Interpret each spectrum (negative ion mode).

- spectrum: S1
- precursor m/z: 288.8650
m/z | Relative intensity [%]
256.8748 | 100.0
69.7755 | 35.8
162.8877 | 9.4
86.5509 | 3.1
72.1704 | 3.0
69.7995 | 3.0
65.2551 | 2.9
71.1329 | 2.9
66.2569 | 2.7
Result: Likely inorganic or metal-containing ion. A better scan would help confirm this. Retention 38.3 min. CE 21.5.

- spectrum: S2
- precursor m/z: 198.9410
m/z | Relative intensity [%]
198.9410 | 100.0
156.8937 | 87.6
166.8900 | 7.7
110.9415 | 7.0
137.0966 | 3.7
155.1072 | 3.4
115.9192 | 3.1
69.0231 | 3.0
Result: Likely inorganic or metal-containing ion. Retention 38.4 min. CE 21.5.

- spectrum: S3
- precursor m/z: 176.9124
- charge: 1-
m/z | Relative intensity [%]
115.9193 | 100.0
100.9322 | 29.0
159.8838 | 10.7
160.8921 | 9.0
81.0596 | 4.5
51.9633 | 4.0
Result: Likely inorganic or metal-containing ion. Retention 38.4 min. CE 21.5.

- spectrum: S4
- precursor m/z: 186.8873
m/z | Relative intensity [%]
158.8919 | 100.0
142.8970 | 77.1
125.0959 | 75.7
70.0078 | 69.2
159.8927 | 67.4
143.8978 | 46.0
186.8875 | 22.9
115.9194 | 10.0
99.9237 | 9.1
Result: Likely inorganic or metal-containing ion. The spectrum may be mixed. Retention 38.4 min. CE 21.5.

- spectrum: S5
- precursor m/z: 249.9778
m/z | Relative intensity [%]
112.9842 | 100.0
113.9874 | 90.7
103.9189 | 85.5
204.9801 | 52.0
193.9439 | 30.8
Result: Likely inorganic or metal-containing ion. The spectrum may be mixed. Retention 38.4 min. CE 21.5.

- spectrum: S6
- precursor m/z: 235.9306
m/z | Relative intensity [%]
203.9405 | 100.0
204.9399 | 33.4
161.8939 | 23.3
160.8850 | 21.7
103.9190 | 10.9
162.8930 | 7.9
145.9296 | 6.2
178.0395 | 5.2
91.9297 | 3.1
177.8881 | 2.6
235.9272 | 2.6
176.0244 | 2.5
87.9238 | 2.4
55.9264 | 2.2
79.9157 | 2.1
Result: Likely inorganic or metal-containing ion. The spectrum may be mixed. Retention 38.4 min. CE 21.5.

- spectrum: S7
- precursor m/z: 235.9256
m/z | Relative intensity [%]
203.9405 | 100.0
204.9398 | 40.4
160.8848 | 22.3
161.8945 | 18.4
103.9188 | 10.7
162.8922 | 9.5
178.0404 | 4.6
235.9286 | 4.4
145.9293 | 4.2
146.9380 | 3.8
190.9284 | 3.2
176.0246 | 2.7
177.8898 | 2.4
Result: Likely inorganic or metal-containing ion. The spectrum may be mixed. Retention 38.4 min. CE 21.5.

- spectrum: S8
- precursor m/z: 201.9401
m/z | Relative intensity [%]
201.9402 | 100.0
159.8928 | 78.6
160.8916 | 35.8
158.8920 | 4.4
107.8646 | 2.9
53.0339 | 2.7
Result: Likely inorganic or metal-containing ion. Retention 38.4 min. CE 21.5.

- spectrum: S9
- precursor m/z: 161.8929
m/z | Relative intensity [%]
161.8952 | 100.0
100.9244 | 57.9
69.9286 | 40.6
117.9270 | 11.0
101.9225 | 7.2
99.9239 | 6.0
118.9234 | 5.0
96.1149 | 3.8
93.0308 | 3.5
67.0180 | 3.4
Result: Likely inorganic or metal-containing ion. The spectrum may be mixed. Retention 38.4 min. CE 21.5.

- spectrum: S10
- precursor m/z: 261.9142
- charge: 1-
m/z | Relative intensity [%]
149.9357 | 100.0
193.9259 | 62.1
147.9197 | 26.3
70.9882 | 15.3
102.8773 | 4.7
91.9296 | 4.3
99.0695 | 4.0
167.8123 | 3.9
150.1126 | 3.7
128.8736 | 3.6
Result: Likely inorganic or metal-containing ion. A better scan would help confirm this. Retention 38.4 min. CE 21.5.

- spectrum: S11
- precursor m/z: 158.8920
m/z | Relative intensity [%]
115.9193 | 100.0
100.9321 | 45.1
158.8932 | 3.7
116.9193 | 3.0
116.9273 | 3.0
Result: Likely inorganic or metal-containing ion. The spectrum may be mixed. Retention 38.4 min. CE 21.5.

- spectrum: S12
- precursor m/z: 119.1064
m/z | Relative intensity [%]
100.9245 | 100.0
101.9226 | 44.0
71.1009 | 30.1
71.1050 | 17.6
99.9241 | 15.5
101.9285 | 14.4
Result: Likely inorganic or metal-containing ion. A better scan would help confirm this. The spectrum may be mixed. Retention 38.4 min. CE 21.5.

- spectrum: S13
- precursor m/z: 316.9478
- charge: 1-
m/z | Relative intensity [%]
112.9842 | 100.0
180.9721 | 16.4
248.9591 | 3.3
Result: Reads as salt cluster ion (C5HO6F6Na2-). Retention 38.4 min. CE 21.5.

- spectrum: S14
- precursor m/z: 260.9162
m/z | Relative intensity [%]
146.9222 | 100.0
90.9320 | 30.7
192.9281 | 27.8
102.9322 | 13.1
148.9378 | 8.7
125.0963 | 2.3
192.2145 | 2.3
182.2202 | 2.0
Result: Likely inorganic or metal-containing ion. Retention 38.4 min. CE 21.5.

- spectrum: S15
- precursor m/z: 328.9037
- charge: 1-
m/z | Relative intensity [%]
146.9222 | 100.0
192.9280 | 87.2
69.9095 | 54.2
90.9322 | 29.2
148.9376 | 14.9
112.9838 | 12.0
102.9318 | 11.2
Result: Likely inorganic or metal-containing ion. Retention 38.4 min. CE 21.5.

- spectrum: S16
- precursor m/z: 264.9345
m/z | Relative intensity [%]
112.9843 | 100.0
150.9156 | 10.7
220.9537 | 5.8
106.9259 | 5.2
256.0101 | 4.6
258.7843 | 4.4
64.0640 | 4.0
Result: Likely inorganic or metal-containing ion. Retention 38.4 min. CE 21.5.

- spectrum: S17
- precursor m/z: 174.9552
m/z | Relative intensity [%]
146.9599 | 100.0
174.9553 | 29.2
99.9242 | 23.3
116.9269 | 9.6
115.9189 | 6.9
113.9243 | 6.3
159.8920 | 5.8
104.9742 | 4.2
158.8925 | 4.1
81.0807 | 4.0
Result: Likely inorganic or metal-containing ion. A better scan would help confirm this. Retention 38.4 min. CE 21.5.

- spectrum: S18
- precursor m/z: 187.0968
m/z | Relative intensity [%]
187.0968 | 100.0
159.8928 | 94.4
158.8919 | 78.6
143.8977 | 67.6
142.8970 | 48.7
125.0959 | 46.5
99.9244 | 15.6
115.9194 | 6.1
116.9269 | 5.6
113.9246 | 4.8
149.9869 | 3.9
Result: Likely inorganic or metal-containing ion. A better scan would help confirm this. Retention 38.4 min. CE 21.5.

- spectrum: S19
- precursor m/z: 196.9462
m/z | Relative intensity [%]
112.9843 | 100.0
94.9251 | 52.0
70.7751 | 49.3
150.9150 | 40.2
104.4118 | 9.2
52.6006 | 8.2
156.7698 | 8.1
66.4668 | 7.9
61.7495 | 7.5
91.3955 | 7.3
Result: Likely inorganic or metal-containing ion. A better scan would help confirm this. Retention 38.4 min. CE 21.5.

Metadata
Species: Solanum lycopersicum
Instrument: Thermo Q Exactive Plus Orbitrap
Material: roots
Extract: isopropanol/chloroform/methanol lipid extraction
Treatment: hypoxia (48 h waterlogging)
Strain: Moneymaker
Method: C30 reversed phase, negative mode
Project: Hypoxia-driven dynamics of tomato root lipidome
